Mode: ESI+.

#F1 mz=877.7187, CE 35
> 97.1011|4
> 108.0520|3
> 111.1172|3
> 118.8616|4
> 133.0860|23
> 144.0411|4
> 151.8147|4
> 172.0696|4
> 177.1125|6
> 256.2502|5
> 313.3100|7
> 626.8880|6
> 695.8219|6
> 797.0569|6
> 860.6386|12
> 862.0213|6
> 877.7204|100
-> By mass alone: 111.1172 C8H15+, 97.1011 C7H13+. Retention 713 s.

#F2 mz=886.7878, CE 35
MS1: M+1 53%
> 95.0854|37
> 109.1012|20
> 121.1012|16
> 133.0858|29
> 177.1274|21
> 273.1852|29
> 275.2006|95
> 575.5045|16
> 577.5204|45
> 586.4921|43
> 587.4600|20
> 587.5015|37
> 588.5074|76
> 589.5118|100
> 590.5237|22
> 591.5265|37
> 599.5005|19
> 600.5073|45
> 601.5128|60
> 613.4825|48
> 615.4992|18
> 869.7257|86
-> Ion formula C56H104NO6+; adduct and structure open. Retention 712 s.

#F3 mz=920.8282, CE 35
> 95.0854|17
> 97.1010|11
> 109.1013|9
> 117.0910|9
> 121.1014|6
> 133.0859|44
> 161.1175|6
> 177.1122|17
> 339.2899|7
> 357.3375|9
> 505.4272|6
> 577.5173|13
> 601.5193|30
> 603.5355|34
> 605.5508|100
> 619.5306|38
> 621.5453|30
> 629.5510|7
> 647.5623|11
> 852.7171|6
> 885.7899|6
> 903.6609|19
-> Ion formula probably C57H110NO7+. The spectrum may be mixed. Retention 712 s.
Annotated peaks: 95.0854: C7H11+; 97.1010: C7H13+; 109.1013: C8H13+; 117.0910: C6H13O2+; 161.1175: C8H17O3+; 339.2899: C21H39O3+; 357.3375: C22H45O3+; 577.5173: C37H69O4+; 603.5355: C39H71O4+; 605.5508: C39H73O4+; 619.5306: C39H71O5+; 621.5453: C39H73O5+; 647.5623: C41H75O5+; 885.7899: C57H105O6+ loss of H2O + NH3

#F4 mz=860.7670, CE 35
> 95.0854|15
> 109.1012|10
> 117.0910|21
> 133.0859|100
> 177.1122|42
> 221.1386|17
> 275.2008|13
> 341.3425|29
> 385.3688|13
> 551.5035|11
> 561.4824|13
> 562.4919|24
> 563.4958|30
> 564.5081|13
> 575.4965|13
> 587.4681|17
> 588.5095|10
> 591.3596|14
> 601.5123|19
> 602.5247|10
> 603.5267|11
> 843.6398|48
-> Ion C54H102NO6+, likely [M+NH4]+ of C54H98O6; structure open. This scan alone may not settle the call. The spectrum may be mixed. Retention 715 s.
Annotated peaks: 95.0854: C7H11+; 109.1012: C8H13+; 117.0910: C6H13O2+; 275.2008: C18H27O2+; 341.3425: C22H45O2+; 385.3688: C24H49O3+; 551.5035: C35H67O4+; 588.5095: C38H68O4+•

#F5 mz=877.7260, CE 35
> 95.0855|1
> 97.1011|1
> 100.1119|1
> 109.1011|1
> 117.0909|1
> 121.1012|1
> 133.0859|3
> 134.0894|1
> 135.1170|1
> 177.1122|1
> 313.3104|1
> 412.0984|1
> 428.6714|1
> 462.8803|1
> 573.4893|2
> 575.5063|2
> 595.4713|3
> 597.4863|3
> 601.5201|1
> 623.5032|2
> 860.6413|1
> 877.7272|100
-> Ion C55H98NaO6+, likely [M+Na]+ of C55H98O6; structure open. This scan alone may not settle the call. The spectrum may be mixed. Retention 716 s.
Annotated peaks: 95.0855: C7H11+; 97.1011: C7H13+; 109.1011: C8H13+; 117.0909: C6H13O2+; 313.3104: C20H41O2+; 573.4893: C37H65O4+; 601.5201: C39H69O4+; 877.7272: precursor

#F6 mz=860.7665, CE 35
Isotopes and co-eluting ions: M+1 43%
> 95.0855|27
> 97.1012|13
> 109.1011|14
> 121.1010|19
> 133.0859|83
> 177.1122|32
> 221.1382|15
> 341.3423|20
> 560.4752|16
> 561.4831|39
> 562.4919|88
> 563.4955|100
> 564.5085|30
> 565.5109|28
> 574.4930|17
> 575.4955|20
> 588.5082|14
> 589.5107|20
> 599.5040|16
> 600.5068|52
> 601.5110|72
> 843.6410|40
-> Ion formula probably C54H100NO6+. The selected precursor is its M+2 isotope peak. Retention 711 s.

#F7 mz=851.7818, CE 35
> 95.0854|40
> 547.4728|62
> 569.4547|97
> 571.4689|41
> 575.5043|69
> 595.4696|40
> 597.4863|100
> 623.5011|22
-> Ion formula probably C52H103N2O6+. Another ion of the same compound would help confirm this. The spectrum may be mixed. Retention 717 s.

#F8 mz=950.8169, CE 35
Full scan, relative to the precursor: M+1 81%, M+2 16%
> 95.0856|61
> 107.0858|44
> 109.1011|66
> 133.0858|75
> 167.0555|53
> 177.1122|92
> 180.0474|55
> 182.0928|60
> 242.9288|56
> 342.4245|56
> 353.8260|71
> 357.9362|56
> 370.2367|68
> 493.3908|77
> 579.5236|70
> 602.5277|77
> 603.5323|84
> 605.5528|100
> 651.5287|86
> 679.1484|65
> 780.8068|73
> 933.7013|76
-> Ion formula probably C61H108NO6+. Likely class: Glycerolipids. Retention 715 s.
Annotated peaks: 95.0856: C7H11+; 107.0858: C8H11+; 109.1011: C8H13+; 167.0555: C5H11O6+; 182.0928: C10H14O3+•; 370.2367: C23H32NO3+; 493.3908: C33H51NO2+•; 602.5277: C42H68NO+; 603.5323: C39H71O4+; 605.5528: C42H71NO+•; 780.8068: C55H104O+•

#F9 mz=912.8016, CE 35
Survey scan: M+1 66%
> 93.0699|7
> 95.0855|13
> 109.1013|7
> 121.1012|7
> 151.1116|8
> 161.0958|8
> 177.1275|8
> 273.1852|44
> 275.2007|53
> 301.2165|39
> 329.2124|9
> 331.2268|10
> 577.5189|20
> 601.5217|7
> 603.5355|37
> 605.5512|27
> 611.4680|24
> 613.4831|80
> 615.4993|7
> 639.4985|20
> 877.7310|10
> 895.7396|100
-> Ion formula probably C58H106NO6+. Retention 712 s.
Annotated peaks: 93.0699: C7H9+; 95.0855: C7H11+; 109.1013: C8H13+; 151.1116: C10H15O+; 161.0958: C11H13O+; 177.1275: C12H17O+; 273.1852: C18H25O2+; 275.2007: C18H27O2+; 301.2165: C20H29O2+; 331.2268: C21H31O3+; 577.5189: C37H69O4+; 603.5355: C39H71O4+; 605.5512: C39H73O4+; 613.4831: C39H65O5+; 615.4993: C39H67O5+

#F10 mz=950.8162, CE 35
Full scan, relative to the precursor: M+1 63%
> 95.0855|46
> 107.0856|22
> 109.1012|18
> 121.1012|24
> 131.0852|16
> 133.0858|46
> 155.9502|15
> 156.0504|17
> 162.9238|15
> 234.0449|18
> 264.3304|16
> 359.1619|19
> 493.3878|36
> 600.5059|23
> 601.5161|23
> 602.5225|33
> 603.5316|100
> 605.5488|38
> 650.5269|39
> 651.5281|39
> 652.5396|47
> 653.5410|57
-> Ion formula C61H108NO6+; adduct and structure open. Retention 712 s.

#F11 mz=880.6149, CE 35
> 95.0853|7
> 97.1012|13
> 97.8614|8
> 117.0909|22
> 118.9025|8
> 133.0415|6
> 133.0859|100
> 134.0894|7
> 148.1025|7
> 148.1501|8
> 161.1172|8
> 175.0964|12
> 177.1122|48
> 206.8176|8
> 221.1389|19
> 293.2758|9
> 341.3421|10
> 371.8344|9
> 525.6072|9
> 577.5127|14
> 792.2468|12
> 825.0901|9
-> By mass alone: 161.1172 C8H17O3+, 117.0909 C6H13O2+, 97.1012 C7H13+, 95.0853 C7H11+. The spectrum may be mixed. Retention 721 s.

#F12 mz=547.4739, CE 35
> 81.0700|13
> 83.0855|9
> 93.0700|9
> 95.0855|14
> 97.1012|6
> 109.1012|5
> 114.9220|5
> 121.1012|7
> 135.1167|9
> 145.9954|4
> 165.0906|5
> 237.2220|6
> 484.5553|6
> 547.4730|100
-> Ion formula probably C35H63O4+. Retention 716 s.
Annotated peaks: 81.0700: C6H9+; 83.0855: C6H11+; 93.0700: C7H9+; 95.0855: C7H11+; 97.1012: C7H13+; 109.1012: C8H13+; 165.0906: C10H13O2+; 237.2220: C16H29O+; 547.4730: precursor

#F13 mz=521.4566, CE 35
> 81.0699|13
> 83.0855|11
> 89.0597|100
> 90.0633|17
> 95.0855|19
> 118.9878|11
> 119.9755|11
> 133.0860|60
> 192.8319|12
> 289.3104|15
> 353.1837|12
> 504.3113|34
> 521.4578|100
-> Ion formula probably C33H61O4+. This scan alone may not settle the call. Retention 720 s.
Annotated peaks: 81.0699: C6H9+; 83.0855: C6H11+; 95.0855: C7H11+; 521.4578: precursor

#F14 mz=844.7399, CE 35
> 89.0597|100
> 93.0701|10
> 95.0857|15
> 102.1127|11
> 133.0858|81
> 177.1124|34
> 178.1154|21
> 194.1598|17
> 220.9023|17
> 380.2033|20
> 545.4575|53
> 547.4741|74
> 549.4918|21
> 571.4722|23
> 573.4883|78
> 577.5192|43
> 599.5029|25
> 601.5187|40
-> Ion formula probably C53H98NO6+. The spectrum may be mixed. Retention 717 s.
Annotated peaks: 93.0701: C7H9+; 95.0857: C7H11+; 545.4575: C35H61O4+; 547.4741: C35H63O4+; 571.4722: C37H63O4+; 573.4883: C37H65O4+; 577.5192: C37H69O4+; 599.5029: C39H67O4+; 601.5187: C39H69O4+

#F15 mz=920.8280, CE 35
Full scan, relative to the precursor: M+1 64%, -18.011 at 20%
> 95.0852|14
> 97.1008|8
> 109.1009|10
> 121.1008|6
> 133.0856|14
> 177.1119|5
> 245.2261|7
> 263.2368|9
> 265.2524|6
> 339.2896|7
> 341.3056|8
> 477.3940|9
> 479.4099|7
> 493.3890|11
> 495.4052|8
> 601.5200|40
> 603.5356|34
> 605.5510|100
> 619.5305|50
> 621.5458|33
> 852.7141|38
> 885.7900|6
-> Ion formula probably C57H110NO7+. Retention 716 s.
Annotated peaks: 95.0852: C7H11+; 97.1008: C7H13+; 109.1009: C8H13+; 245.2261: C18H29+; 263.2368: C18H31O+; 265.2524: C18H33O+; 339.2896: C21H39O3+; 341.3056: C21H41O3+; 477.3940: C30H53O4+; 479.4099: C30H55O4+; 493.3890: C30H53O5+; 495.4052: C30H55O5+; 603.5356: C39H71O4+; 605.5510: C39H73O4+; 619.5305: C39H71O5+; 621.5458: C39H73O5+; 885.7900: C57H105O6+ loss of H2O + NH3

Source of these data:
Organism: Homo sapiens
Acquired on: Obitrap ID-X Tribrid
Study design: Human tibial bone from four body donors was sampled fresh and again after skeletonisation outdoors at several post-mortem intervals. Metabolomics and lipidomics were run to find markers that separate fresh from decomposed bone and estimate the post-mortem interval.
Sample: method: reversed-phase C18, positive ESI, lipidomics; material: tibial bone; time: 2-10 days (fresh, pre-placement); clinical group: deceased body donor; decomposition stage: Fresh
Study: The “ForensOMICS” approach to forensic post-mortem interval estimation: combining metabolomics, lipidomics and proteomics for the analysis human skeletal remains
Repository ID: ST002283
